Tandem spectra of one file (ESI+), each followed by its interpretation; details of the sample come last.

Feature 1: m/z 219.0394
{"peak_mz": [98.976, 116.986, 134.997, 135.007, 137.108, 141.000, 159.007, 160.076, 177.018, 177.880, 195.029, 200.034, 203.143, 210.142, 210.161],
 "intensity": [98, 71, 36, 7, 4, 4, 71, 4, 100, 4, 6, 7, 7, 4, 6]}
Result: Probably not a sample metabolite as such: calcium adduct ion, CaC4H11N4O4+. RT 112 s.

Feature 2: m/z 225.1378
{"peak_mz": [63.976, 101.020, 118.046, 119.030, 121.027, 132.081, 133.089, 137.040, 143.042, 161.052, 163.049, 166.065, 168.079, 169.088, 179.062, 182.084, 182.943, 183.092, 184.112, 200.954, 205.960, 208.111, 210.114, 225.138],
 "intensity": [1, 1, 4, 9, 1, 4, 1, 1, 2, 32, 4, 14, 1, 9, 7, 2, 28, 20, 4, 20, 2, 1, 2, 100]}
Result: The ion is C15H17N2+. This scan alone may not settle the call. RT 115 s.

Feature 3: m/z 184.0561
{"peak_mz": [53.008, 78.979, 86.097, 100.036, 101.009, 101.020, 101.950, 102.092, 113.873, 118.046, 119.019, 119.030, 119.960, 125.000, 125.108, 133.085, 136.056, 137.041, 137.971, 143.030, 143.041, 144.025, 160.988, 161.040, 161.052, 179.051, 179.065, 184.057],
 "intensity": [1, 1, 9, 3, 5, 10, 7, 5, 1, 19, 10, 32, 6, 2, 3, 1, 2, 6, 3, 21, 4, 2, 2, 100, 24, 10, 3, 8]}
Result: No formula scored well. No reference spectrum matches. RT 117 s.

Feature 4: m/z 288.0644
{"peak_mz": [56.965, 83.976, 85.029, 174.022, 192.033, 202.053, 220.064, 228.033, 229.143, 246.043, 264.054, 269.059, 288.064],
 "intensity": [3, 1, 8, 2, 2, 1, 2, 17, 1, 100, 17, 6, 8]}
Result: Tentative formulas, best first: C10H14N3O5S+ 0.68. The first would be C10H13N3O5S as [M+H]+. Under C10H14N3O5S+: fragments: 246.043 C9H12NO5S+, 228.033 C9H10NO4S+, 85.029 C4H5O2+. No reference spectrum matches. RT 121 s.

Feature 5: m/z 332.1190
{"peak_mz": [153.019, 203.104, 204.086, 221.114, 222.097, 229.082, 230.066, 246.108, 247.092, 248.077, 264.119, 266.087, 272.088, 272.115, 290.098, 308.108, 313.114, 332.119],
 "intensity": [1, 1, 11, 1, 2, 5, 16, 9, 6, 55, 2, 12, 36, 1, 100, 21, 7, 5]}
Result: No formula scored well. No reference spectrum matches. RT 121 s.

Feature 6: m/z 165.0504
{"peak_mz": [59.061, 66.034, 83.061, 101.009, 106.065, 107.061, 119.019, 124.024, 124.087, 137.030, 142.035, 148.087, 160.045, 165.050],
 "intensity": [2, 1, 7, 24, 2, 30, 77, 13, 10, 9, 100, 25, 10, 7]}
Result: Probably not a sample metabolite as such: magnesium adduct ion, MgC6H9N2O2+. RT 124 s.

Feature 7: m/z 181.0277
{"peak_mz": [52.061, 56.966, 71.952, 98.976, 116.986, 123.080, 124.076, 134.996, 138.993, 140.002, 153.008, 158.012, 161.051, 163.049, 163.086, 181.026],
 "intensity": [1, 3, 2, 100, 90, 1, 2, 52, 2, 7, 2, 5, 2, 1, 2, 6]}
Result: Probably not a sample metabolite as such: calcium adduct ion, CaC6H9N2O2+. RT 134 s.

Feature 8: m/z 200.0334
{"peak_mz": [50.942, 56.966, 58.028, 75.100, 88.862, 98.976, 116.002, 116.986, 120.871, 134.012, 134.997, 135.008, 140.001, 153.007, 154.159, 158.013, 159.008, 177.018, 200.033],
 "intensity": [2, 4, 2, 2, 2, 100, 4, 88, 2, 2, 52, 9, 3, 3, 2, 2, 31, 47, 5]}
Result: Probably not a sample metabolite as such: calcium adduct ion, CaC5H10N3O3+. RT 134 s.

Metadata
Source: Homo sapiens
Mass spectrometer: Q-Exactive HF
Run details: treatment: after mindfulness training; time: after training
Dataset: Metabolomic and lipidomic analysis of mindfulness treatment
